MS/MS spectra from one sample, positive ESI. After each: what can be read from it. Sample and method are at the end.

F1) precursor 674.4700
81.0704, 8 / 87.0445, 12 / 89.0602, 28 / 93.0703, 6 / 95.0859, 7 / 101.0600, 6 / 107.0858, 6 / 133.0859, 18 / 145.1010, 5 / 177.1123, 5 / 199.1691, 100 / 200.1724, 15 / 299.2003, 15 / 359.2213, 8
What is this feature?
Small ions: 145.1010 C11H13+, 133.0859 C6H13O3+, 107.0858 C8H11+, 101.0600 C5H9O2+, 95.0859 C7H11+, 93.0703 C7H9+, 89.0602 C4H9O2+, 87.0445 C4H7O2+, 81.0704 C6H9+. Commonly read as 133.0859 (polyethylene glycol unit), 89.0602 (polyethylene glycol unit), though other structures fit. RT 5.0 min.

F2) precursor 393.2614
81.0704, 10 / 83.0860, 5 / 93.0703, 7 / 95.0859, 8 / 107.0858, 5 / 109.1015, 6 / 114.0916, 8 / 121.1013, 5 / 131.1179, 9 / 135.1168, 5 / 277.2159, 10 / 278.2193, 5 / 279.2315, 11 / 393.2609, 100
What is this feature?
Small ions: 135.1168 C10H15+, 131.1179 C6H15N2O+, 114.0916 C6H12NO+, 109.1015 C8H13+, 107.0858 C8H11+, 95.0859 C7H11+, 93.0703 C7H9+, 83.0860 C6H11+, 81.0704 C6H9+. RT 5.0 min.

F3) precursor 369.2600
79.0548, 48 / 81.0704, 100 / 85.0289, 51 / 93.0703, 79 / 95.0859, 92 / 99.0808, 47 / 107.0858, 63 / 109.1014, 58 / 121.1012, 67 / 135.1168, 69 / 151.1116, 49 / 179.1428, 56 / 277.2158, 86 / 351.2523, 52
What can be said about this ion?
Small ions: 135.1168 C10H15+, 109.1014 C8H13+, 107.0858 C8H11+, 99.0808 C6H11O+, 95.0859 C7H11+, 93.0703 C7H9+, 85.0289 C4H5O2+, 81.0704 C6H9+, 79.0548 C6H7+. RT 5.1 min.

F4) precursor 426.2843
81.0704, 26 C6H9+ / 83.0861, 13 C6H11+ / 84.0449, 54 C4H6NO+ / 93.0703, 14 C7H9+ / 95.0860, 26 C7H11+ / 102.0553, 61 C4H8NO2+ / 107.0858, 14 C8H11+ / 109.1015, 16 C8H13+ / 121.1013, 19 / 130.0499, 59 C5H8NO3+ / 135.1168, 17 C10H15+ / 148.0603, 100 C5H10NO4+ / 183.1378, 12 C11H19O2+ / 279.2316, 29 C18H31O2+ (loss of C5H9NO4)
What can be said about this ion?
Ion C23H40NO6+, likely [M+H]+ of C23H39NO6; structure open. Likely class: Carboxylic acids and derivatives. RT 5.1 min.

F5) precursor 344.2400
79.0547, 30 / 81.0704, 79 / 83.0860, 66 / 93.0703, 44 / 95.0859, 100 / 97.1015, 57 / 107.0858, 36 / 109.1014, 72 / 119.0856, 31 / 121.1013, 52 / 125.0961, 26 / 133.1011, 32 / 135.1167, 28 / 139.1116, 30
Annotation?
Small ions: 135.1167 C10H15+, 133.1011 C10H13+, 125.0961 C8H13O+, 119.0856 C9H11+, 109.1014 C8H13+, 107.0858 C8H11+, 97.1015 C7H13+, 95.0859 C7H11+, 93.0703 C7H9+, 83.0860 C6H11+, 81.0704 C6H9+, 79.0547 C6H7+. Candidate ion formulas, none certain: C22H34NS+ 0.10. RT 5.0 min.

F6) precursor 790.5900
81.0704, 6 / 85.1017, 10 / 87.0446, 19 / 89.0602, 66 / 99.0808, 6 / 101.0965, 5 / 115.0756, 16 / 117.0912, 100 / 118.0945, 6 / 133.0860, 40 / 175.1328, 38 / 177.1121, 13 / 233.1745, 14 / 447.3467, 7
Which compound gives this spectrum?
Small ions: 133.0860 C6H13O3+, 117.0912 C6H13O2+, 115.0756 C6H11O2+, 99.0808 C6H11O+, 89.0602 C4H9O2+, 87.0446 C4H7O2+, 85.1017 C6H13+, 81.0704 C6H9+. Commonly read as 133.0860 (polyethylene glycol unit), 89.0602 (polyethylene glycol unit), though other structures fit. RT 5.1 min.

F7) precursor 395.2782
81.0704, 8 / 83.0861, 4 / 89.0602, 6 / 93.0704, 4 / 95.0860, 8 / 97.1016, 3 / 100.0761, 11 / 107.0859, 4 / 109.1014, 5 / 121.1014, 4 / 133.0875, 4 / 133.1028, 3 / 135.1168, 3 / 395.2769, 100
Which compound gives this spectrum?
Small ions: 135.1168 C10H15+, 109.1014 C8H13+, 107.0859 C8H11+, 100.0761 C5H10NO+, 97.1016 C7H13+, 95.0860 C7H11+, 93.0704 C7H9+, 89.0602 C4H9O2+, 83.0861 C6H11+, 81.0704 C6H9+. Commonly read as 89.0602 (polyethylene glycol unit), though other structures fit. RT 5.1 min.

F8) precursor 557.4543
81.0704, 42 C6H9+ / 87.0445, 23 C4H7O2+ / 89.0601, 75 / 93.0703, 27 C7H9+ / 95.0859, 41 C7H11+ / 105.0701, 22 C8H9+ / 107.0858, 21 C8H11+ / 109.1014, 24 C8H13+ / 119.0856, 30 C9H11+ / 121.0649, 31 C8H9O+ / 121.1012, 19 / 133.0859, 42 / 161.1323, 18 C12H17+ / 557.4553, 100 C36H61O4+ (precursor)
Annotation?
Best ion formula, uncertain: C36H61O4+. This spectrum alone may not be enough to confirm it. RT 5.2 min.

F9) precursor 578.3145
81.0704, 21 C6H9+ / 93.0703, 21 C7H9+ / 95.0859, 24 C7H11+ / 105.0702, 22 C8H9+ / 107.0858, 23 C8H11+ / 117.0700, 23 C9H9+ / 119.0856, 27 C9H11+ / 131.0855, 37 C10H11+ / 133.1011, 22 C10H13+ / 145.1011, 51 C11H13+ / 159.1167, 40 C12H15+ / 201.1636, 100 C15H21+ / 202.1669, 22 / 261.1846, 44 C17H25O2+
Which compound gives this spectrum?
Ion C27H48NO12+, likely [M+NH4]+ of C27H44O12; structure open. RT 5.0 min.

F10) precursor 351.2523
79.0548, 47 C6H7+ / 81.0704, 100 C6H9+ / 90.0554, 55 / 93.0703, 77 C7H9+ / 95.0859, 93 C7H11+ / 99.0808, 44 C6H11O+ / 107.0858, 65 C8H11+ / 109.1014, 53 C8H13+ / 121.1013, 61 / 135.1168, 61 C10H15+ / 161.1323, 42 C12H17+ (loss of C9H18O4) / 261.2210, 74 C18H29O+ (loss of C3H6O3) / 277.2159, 48 C18H29O2+ (loss of C3H6O2) / 351.2528, 57 C21H35O4+ (precursor)
What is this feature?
A weak lead: FA 18:3 ester of lactic acid, C21H34O4, [M+H]+. RT 5.1 min.

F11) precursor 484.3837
85.1017, 16 C6H13+ / 87.0445, 4 C4H7O2+ / 89.0602, 100 C4H9O2+ / 90.0634, 5 / 133.0859, 66 C6H13O3+ / 134.0892, 5 / 177.1120, 19 C8H17O4+ / 221.1382, 3 / 239.1489, 3 / 283.1749, 3 / 327.2009, 21 C14H31O8+ (loss of C10H23N) / 328.2045, 4 / 467.3574, 8 C24H51O8+ (loss of NH3)
What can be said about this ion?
[M+NH4]+ of C24H50O8; a weak lead is CCCCCCCCCCOCCOCCOCCOCCOCCOCCOCCO or something close to it. Likely class: Organooxygen compounds. RT 5.2 min.
Candidates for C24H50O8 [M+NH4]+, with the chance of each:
CCCCCCCCCCOCCOCCOCCOCCOCCOCCOCCO 65%
not listed 35%

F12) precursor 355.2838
81.0704, 93 C6H9+ / 83.0861, 29 C6H11+ / 93.0703, 35 C7H9+ / 95.0859, 100 C7H11+ / 107.0858, 40 C8H11+ / 109.1014, 63 C8H13+ / 121.1013, 56 / 123.1169, 33 C9H15+ / 133.1012, 29 C10H13+ / 135.1168, 37 C10H15+ / 161.1324, 28 C12H17+ (loss of C9H22O4) / 245.2261, 57 C18H29+ (loss of C3H10O4) / 263.2366, 48 C18H31O+ (loss of C3H8O3) / 337.2731, 28 C21H37O3+ (loss of H2O)
What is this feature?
Ion C21H39O4+, likely [M+H]+ of C21H38O4; structure open. RT 5.2 min.

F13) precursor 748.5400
85.1017, 17 C6H13+ / 87.0446, 17 C4H7O2+ / 89.0602, 100 C4H9O2+ / 90.0634, 4 / 95.0859, 3 / 117.0912, 7 C6H13O2+ / 131.0703, 4 C6H11O3+ / 133.0859, 57 C6H13O3+ / 134.0892, 4 / 177.1120, 18 C8H17O4+ / 221.1379, 4 C10H21O5+ / 253.1947, 6 C19H25+ / 311.2365, 4 / 313.2157, 6 C21H29O2+
Which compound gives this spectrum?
Best ion formula, uncertain: C36H78NO14+. RT 5.1 min.
Candidates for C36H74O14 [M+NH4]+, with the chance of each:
CCCCCCCCCCOCCOCCOCCOCCOCCOCCOCCOCCOCCOCCOCCOCCOCCO 34%
not listed 66%

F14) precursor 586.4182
89.0602, 20 C4H9O2+ (piece *CCOCCO) / 93.0703, 11 C7H9+ / 95.0859, 12 C7H11+ / 131.0855, 11 C10H11+ / 133.0858, 12 C6H13O3+ (piece *CCOCCOCCO) / 133.1012, 10 C10H13+ / 145.1011, 12 C11H13+ / 157.1010, 10 C12H13+ / 171.1166, 15 C13H15+ / 185.1323, 11 C14H17+ / 199.1689, 100 C12H23O2+ (piece *CCOC(=O)CCCCCCCCC) / 200.1722, 15 / 227.1791, 25 C17H23+ / 287.1999, 13 C19H27O2+
What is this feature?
Likely CCCCCCCCCC(=O)OCCOCCOCCOCCOCCOCCOCCOCCOCCO (C28H56O11, [M+NH4]+). RT 5.1 min.
Candidates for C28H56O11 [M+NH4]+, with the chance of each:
CCCCCCCCCC(=O)OCCOCCOCCOCCOCCOCCOCCOCCOCCO 71%
not listed 29%

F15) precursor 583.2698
81.0704, 18 C6H9+ / 95.0859, 29 C7H11+ / 98.9845, 21 / 107.0858, 20 C8H11+ / 119.0857, 16 C9H11+ / 131.0855, 18 C10H11+ / 145.1011, 35 C11H13+ / 159.1166, 18 C12H15+ / 201.1636, 71 C15H21+ / 403.2078, 17 / 463.2291, 29 C23H36NaO8+ (loss of C4H8O4) / 523.2507, 57 C25H40NaO10+ (loss of C2H4O2) / 524.2539, 19 / 583.2718, 100 C27H44NaO12+ (precursor)
Annotation?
Best ion formula, uncertain: C27H44NaO12+. Another ion of the same compound would help confirm this. RT 5.1 min.

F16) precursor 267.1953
81.0704, 26 C6H9+ (loss of C10H18O3) / 93.0703, 21 C7H9+ (loss of C9H18O3) / 95.0859, 34 C7H11+ (loss of C9H16O3) / 98.9845, 100 / 107.0858, 20 C8H11+ (loss of C8H16O3) / 109.1014, 19 C8H13+ (loss of C8H14O3) / 121.1012, 17 / 123.0805, 26 C8H11O+ (loss of C8H16O2) / 125.0961, 15 C8H13O+ (loss of C8H14O2) / 133.1011, 16 C10H13+ (loss of C6H14O3) / 137.0960, 22 C9H13O+ (loss of C7H14O2) / 151.1116, 17 C10H15O+ (loss of C6H12O2) / 249.1845, 53 C16H25O2+ (loss of H2O) / 267.1950, 37 C16H27O3+ (precursor)
Best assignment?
The ion is C16H27O3+. RT 5.0 min.

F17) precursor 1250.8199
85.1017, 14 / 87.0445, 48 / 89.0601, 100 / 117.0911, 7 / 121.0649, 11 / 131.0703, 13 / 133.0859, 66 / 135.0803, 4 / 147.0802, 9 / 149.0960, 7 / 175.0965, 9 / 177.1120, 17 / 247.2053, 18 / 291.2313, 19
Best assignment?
Small ions: 121.0649 C8H9O+, 117.0911 C6H13O2+, 89.0601 C4H9O2+, 87.0445 C4H7O2+, 85.1017 C6H13+. Commonly read as 89.0601 (polyethylene glycol unit), though other structures fit. RT 5.3 min.

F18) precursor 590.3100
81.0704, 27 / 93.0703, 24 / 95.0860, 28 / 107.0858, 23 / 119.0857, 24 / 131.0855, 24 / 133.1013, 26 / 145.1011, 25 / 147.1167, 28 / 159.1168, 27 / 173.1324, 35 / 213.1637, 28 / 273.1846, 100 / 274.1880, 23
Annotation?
Small ions: 173.1324 C13H17+, 159.1168 C12H15+, 147.1167 C11H15+, 145.1011 C11H13+, 133.1013 C10H13+, 131.0855 C10H11+, 119.0857 C9H11+, 107.0858 C8H11+, 95.0860 C7H11+, 93.0703 C7H9+, 81.0704 C6H9+. Candidate ion formulas, none certain: C35H44NO7+ 0.43; C27H48N3O9S+ 0.23. RT 5.1 min.

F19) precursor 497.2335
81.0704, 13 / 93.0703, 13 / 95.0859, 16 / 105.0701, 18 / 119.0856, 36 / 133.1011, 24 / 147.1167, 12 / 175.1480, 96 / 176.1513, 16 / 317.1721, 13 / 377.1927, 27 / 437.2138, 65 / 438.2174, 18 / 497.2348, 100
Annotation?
Losses from the precursor: C2H4O2 to 437.2138, C6H12O6 to 317.1721. Small ions: 147.1167 C11H15+, 133.1011 C10H13+, 119.0856 C9H11+, 105.0701 C8H9+, 95.0859 C7H11+, 93.0703 C7H9+, 81.0704 C6H9+. RT 5.0 min.

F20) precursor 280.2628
81.0704, 94 C6H9+ (loss of C12H25NO) / 83.0861, 51 C6H11+ (loss of C12H23NO) / 93.0703, 25 C7H9+ (loss of C11H25NO) / 95.0859, 100 C7H11+ (loss of C11H23NO) / 97.1016, 41 C7H13+ (loss of C11H21NO) / 107.0858, 25 C8H11+ (loss of C10H23NO) / 109.1014, 67 C8H13+ (loss of C10H21NO) / 121.1013, 29 / 123.1169, 35 C9H15+ (loss of C9H19NO) / 133.1012, 32 C10H13+ (loss of C8H21NO) / 135.1168, 24 C10H15+ (loss of C8H19NO) / 245.2261, 53 C18H29+ (loss of H2O + NH3) / 263.2365, 51 C18H31O+ (loss of NH3) / 280.2627, 40 C18H34NO+ (precursor)
Annotation?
Likely the lipid FA 18:2 amide (C18H33NO, [M+H]+). RT 5.1 min.

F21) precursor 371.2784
81.0704, 70 C6H9+ / 83.0860, 37 C6H11+ / 93.0702, 36 C7H9+ / 95.0859, 76 C7H11+ / 109.1014, 49 C8H13+ / 121.1012, 43 / 130.0498, 85 / 135.1167, 46 C10H15+ / 148.0602, 91 / 153.1272, 81 C10H17O+ / 183.1377, 85 C11H19O2+ (loss of C10H20O3) / 251.2364, 41 C17H31O+ (loss of C4H8O4) / 279.2313, 72 C18H31O2+ (loss of C3H8O3) / 353.2679, 100 C21H37O4+ (loss of H2O)
Best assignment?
Ion C21H39O5+, likely [M+H]+ of C21H38O5; structure open. RT 5.2 min.

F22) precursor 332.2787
81.0704, 94 C6H9+ / 83.0860, 28 C6H11+ / 93.0703, 36 C7H9+ / 95.0859, 73 C7H11+ / 97.1015, 32 C7H13+ / 107.0858, 31 C8H11+ / 109.1014, 59 C8H13+ / 121.1012, 49 / 123.1169, 37 C9H15+ / 127.1117, 47 C8H15O+ / 135.1167, 40 C10H15+ (loss of C8H23NO4) / 141.1272, 38 C9H17O+ (loss of C9H21NO3) / 279.2314, 100 C18H31O2+ (loss of 2 H2O + NH3) / 280.2348, 27
What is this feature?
A weak lead: FA 18:1;O2, C18H34O4, [M+NH4]+. RT 5.0 min.

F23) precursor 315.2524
81.0704, 94 C6H9+ / 93.0703, 34 C7H9+ / 95.0859, 76 C7H11+ / 97.1015, 43 C7H13+ / 107.0858, 34 C8H11+ / 109.1014, 65 C8H13+ / 121.1012, 48 / 123.1169, 31 C9H15+ (loss of C9H20O4) / 125.0961, 42 C8H13O+ (loss of C10H22O3) / 127.1117, 74 C8H15O+ (loss of C10H20O3) / 135.1167, 45 C10H15+ (loss of C8H20O4) / 141.1272, 32 C9H17O+ (loss of C9H18O3) / 189.1119, 38 C9H17O4+ (loss of C9H18) / 279.2313, 100 C18H31O2+ (loss of 2 H2O)
Identity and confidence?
A weak lead: FA 18:1;O2, C18H34O4, [M+H]+. RT 5.0 min.

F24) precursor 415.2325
79.0548, 4 C6H7+ / 81.0704, 11 C6H9+ / 91.0546, 14 C7H7+ / 93.0703, 7 C7H9+ / 95.0859, 10 C7H11+ / 105.0702, 22 C8H9+ / 107.0858, 7 C8H11+ / 109.1014, 4 C8H13+ / 119.0857, 58 C9H11+ / 120.0889, 7 / 133.1011, 30 C10H13+ / 147.1167, 12 C11H15+ / 175.1480, 100 C13H19+ / 176.1513, 18
What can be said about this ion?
Ion C21H35O8+, likely [M+H]+ of C21H34O8; structure open. RT 5.0 min.
Candidates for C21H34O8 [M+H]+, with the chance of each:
CC(=O)OC(C)C=CC1=C(C)CC(OC2OC(CO)C(O)C(O)C2O)CC1(C)C (in silico) 11%
not listed 89%

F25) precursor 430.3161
81.0704, 4 C6H9+ / 84.0449, 31 C4H6NO+ / 95.0859, 5 C7H11+ / 102.0553, 25 C4H8NO2+ / 109.1014, 3 / 121.1013, 3 / 130.0499, 81 C5H8NO3+ / 131.0534, 5 / 135.1168, 3 / 148.0603, 100 C5H10NO4+ / 149.0640, 6 / 265.2521, 4 C18H33O+ (loss of C5H11NO5) / 412.3054, 10 C23H42NO5+ (loss of H2O) / 413.3089, 4
Which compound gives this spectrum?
[M+H]+ of C23H43NO6; a weak lead is 2-(12-hydroxyoctadecanoylamino)pentanedioic acid, CCCCCCC(O)CCCCCCCCCCC(=O)NC(CCC(=O)O)C(=O)O or something close to it. Likely class: Carboxylic acids and derivatives. RT 5.1 min.
Candidates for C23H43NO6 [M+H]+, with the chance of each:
2-(12-hydroxyoctadecanoylamino)pentanedioic acid, CCCCCCC(O)CCCCCCCCCCC(=O)NC(CCC(=O)O)C(=O)O 33%
3-hydroxyoctadecanoyl glutamic acid, CCCCCCCCCCCCCCCC(O)CC(=O)NC(CCC(=O)O)C(=O)O (in silico) 6%
not listed 61%

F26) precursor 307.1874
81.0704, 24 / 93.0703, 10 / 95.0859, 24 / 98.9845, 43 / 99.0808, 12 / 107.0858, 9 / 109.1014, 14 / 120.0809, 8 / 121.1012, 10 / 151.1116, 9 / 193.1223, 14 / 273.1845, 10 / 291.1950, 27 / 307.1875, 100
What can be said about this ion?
Small ions: 109.1014 C8H13+, 107.0858 C8H11+, 99.0808 C6H11O+, 95.0859 C7H11+, 93.0703 C7H9+, 81.0704 C6H9+. RT 5.0 min.

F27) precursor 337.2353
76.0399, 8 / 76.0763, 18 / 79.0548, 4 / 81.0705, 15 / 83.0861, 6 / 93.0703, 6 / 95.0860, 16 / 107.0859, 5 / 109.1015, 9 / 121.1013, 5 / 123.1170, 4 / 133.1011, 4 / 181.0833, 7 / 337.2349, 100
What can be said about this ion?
Small ions: 133.1011 C10H13+, 123.1170 C9H15+, 109.1015 C8H13+, 107.0859 C8H11+, 95.0860 C7H11+, 93.0703 C7H9+, 83.0861 C6H11+, 81.0705 C6H9+, 79.0548 C6H7+, 76.0763 C3H10NO+, 76.0399 C2H6NO2+. RT 5.1 min.

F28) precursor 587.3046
89.0602, 12 C4H9O2+ / 91.0547, 10 C7H7+ / 93.0703, 12 C7H9+ / 95.0859, 52 C7H11+ / 107.0858, 11 C8H11+ / 119.0857, 12 C9H11+ / 129.0699, 16 C10H9+ / 133.1012, 12 C10H13+ / 143.0855, 11 C11H11+ / 145.1011, 16 C11H13+ / 157.1011, 15 C12H13+ / 171.1167, 18 C13H15+ / 227.1792, 100 C17H23+ / 228.1826, 21
Annotation?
Best ion formula, uncertain: C29H47O12+. RT 5.1 min.

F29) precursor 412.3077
81.0704, 10 C6H9+ / 83.0861, 6 C6H11+ / 84.0449, 50 C4H6NO+ / 95.0859, 11 C7H11+ / 102.0553, 31 C4H8NO2+ / 109.1014, 6 C8H13+ / 119.0856, 6 C9H11+ / 121.1013, 8 / 130.0499, 92 C5H8NO3+ / 135.1168, 6 C10H15+ / 148.0603, 100 C5H10NO4+ / 149.0640, 7 / 175.1480, 11 C13H19+ / 412.3079, 6 C23H42NO5+ (precursor)
What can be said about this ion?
A weak lead: FA 18:1 amide of glutamic acid, C23H41NO5, [M+H]+. RT 5.1 min.

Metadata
Organism: Homo sapiens
MS platform: Q Exactive
Preparation in this study: Dry skin swabs extracted and analysed by LC-MS on a Q Exactive; injection and extraction blanks included.
Clinical group: post rupture
Material: skin swab, left hip (dry swab)
Time: 18 days since placement
Study: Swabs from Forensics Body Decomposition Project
Keywords: Corpse, Swab, Decomposition
